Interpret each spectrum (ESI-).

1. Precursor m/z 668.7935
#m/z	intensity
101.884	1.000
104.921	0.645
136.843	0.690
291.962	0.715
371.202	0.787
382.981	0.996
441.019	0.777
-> Reads as inorganic or metal-containing ion. (p = 0.65). Observed at 52 s. Energy setting: 35.

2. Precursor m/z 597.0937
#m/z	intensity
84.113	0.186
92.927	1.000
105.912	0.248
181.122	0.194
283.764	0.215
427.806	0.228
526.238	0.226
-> Reads as inorganic or metal-containing ion. (p = 0.65). Observed at 96 s. Energy setting: 35.

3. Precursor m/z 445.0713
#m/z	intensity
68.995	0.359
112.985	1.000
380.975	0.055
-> Reads as inorganic or metal-containing ion. (p = 0.65) The spectrum may be mixed. Observed at 98 s. Energy setting: 35.

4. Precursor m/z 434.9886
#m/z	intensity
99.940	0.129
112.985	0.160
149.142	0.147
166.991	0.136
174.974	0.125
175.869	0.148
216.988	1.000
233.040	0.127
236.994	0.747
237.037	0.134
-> Reads as copper adduct ion (CuC14H14NO11-). (p = 0.54). Observed at 95 s. Energy setting: 35.

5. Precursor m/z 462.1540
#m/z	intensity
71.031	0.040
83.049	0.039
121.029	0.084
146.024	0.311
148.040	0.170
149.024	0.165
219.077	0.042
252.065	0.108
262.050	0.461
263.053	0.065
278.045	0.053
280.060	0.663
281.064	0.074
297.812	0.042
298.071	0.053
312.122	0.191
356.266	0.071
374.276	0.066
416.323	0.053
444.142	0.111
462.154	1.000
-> Ion formula probably C26H24NO7-. (p = 0.85). Observed at 105 s. Energy setting: 35.
Assigned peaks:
  83.049 = C5H7O-
  121.029 = C7H5O2-
  148.040 = C8H6NO2-
  149.024 = C8H5O3-
  252.065 = C15H10NO3-
  280.060 = C16H10NO4-
  298.071 = C16H12NO5-
  312.122 = C18H18NO4-
  444.142 = C26H22NO6- (loss of H2O)
  462.154 = C26H24NO7- precursor

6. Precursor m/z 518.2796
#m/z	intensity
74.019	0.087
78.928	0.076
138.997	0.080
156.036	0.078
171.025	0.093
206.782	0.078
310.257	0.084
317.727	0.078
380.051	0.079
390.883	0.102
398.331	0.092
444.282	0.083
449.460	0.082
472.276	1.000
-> Ion formula probably C22H40N5O9-. This ion alone may not settle the call. (p = 0.87). Observed at 105 s. Energy setting: 35.
Assigned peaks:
  310.257 = C16H32N5O-
  444.282 = C20H38N5O6- (loss of C2H2O3)
  472.276 = C21H38N5O7- (loss of CH2O2)

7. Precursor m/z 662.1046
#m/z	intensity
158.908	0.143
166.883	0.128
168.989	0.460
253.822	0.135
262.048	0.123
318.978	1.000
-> Reads as inorganic or metal-containing ion. (p = 0.65). Observed at 99 s. Energy setting: 35.

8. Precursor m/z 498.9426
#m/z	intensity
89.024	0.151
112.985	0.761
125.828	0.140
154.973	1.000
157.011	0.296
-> Reads as inorganic or metal-containing ion. (p = 0.80). Observed at 98 s. Energy setting: 35.

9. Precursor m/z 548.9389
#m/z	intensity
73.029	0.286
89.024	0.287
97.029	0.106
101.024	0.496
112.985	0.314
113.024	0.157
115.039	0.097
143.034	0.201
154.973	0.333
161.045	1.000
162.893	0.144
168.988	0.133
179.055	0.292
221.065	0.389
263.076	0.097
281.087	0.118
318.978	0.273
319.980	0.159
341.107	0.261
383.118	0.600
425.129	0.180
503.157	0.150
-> Reads as inorganic or metal-containing ion. A better scan would help confirm this. (p = 0.78) The spectrum may be mixed. Observed at 99 s. Energy setting: 35.

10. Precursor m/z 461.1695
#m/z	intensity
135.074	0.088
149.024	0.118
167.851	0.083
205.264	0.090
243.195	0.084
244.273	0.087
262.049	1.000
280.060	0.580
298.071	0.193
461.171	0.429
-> Tentative formulas, best first: C24H27F2N2O3S- 0.51. The first would be C24H28F2N2O3S as [M-H]-. Observed at 105 s. Energy setting: 35.

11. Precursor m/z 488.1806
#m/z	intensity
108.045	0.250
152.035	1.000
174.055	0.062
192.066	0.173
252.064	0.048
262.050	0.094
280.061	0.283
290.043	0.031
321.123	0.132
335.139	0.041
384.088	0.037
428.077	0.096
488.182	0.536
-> Likely formula C27H27N3O6 ([M-H]-, ion C27H26N3O6-). (p = 0.87). Observed at 105 s. Energy setting: 35.
Assigned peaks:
  108.045 = C6H6NO-
  152.035 = C7H6NO3-
  174.055 = C10H8NO2-
  192.066 = C10H10NO3-
  252.064 = C15H10NO3-
  280.061 = C16H10NO4-
  321.123 = C19H17N2O3-
  335.139 = C20H19N2O3-
  488.182 = C27H26N3O6- precursor

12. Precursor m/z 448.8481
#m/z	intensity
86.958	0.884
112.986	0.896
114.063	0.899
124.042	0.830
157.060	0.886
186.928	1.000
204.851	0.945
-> Reads as inorganic or metal-containing ion. A better scan would help confirm this. (p = 0.77) The spectrum may be mixed. Observed at 90 s. Energy setting: 35.

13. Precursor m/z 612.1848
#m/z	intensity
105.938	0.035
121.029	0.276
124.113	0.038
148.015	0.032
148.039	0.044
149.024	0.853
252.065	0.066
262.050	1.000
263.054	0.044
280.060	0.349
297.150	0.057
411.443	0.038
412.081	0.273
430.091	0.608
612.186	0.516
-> Tentative formulas, best first: C27H35NO13P- 0.40. Observed at 105 s. Energy setting: 35.

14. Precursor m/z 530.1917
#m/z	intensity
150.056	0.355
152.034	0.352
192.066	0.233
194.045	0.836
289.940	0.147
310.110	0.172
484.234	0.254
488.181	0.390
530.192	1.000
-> Tentative formulas, best first: C20H38NO11P2- 0.23. Mass differences fit C2H2O to 488.181. Observed at 103 s. Energy setting: 35.

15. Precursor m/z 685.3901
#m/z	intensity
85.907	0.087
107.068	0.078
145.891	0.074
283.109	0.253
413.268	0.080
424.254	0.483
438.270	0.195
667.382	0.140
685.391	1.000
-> Mass differences fit H2O to 667.382. Observed at 102 s. Energy setting: 35.

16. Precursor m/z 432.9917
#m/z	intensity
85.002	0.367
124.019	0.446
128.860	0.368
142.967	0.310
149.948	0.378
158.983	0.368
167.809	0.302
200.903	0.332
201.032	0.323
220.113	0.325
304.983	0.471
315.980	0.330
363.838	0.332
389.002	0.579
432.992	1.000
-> Reads as inorganic or metal-containing ion. (p = 0.65). Observed at 93 s. Energy setting: 35.

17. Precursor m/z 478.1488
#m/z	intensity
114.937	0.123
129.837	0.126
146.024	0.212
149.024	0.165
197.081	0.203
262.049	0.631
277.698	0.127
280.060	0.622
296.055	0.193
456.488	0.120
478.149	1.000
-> Tentative formulas, best first: C26H24NO8- 0.26. Observed at 105 s. Energy setting: 35.

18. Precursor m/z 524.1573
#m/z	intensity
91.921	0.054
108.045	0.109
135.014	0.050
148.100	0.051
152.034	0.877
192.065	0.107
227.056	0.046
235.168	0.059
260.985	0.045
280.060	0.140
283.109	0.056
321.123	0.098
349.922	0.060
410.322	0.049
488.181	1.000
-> Ion formula probably C27H27ClN3O6-. This ion alone may not settle the call. (p = 0.76). Observed at 101 s. Energy setting: 35.
Assigned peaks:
  108.045 = C6H6NO-
  152.034 = C7H6NO3-
  192.065 = C10H10NO3-
  488.181 = C27H26N3O6- (loss of HCl)

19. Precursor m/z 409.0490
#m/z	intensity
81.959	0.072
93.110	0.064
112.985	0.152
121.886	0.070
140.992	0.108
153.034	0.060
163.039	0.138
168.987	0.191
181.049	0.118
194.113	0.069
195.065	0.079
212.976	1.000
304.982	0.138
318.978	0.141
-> Reads as inorganic or metal-containing ion. (p = 0.80). Observed at 98 s. Energy setting: 35.

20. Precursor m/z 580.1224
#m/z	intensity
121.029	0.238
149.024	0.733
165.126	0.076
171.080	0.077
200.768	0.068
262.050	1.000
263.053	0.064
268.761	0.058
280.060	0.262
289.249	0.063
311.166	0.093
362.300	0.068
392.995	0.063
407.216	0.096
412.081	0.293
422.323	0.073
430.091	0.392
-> Tentative formulas, best first: C32H22NO10- 0.46. Observed at 107 s. Energy setting: 35.

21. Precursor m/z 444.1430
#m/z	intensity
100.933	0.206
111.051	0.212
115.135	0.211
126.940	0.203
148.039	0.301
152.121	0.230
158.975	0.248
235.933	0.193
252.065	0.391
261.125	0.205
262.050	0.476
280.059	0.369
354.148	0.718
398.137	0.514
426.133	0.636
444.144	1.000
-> Ion formula probably C26H22NO6-. This ion alone may not settle the call. (p = 0.81). Observed at 106 s. Energy setting: 35.
Assigned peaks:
  148.039 = C8H6NO2-
  252.065 = C15H10NO3-
  261.125 = C19H17O-
  280.059 = C16H10NO4-
  354.148 = C24H20NO2- (loss of C2H2O4)
  398.137 = C25H20NO4- (loss of CH2O2)
  426.133 = C26H20NO5- (loss of H2O)
  444.144 = C26H22NO6- precursor

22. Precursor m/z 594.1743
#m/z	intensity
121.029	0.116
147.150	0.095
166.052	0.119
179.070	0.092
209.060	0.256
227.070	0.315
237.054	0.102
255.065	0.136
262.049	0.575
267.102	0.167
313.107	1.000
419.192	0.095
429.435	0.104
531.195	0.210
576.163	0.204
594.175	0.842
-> Tentative formulas, best first: C26H32N3O11S- 0.21. Mass differences fit H2O to 576.163. Observed at 101 s. Energy setting: 35.

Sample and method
Organism: Homo sapiens
MS platform: Obitrap ID-X Tribrid
Study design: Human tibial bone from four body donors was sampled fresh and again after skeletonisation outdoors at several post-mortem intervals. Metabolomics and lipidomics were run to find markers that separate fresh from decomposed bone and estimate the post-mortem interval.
Clinical group: deceased body donor
Time: 219 days post-mortem
Material: tibial bone
Method: HILIC, negative ESI, metabolomics
Decomposition stage: Skeletonised
Study: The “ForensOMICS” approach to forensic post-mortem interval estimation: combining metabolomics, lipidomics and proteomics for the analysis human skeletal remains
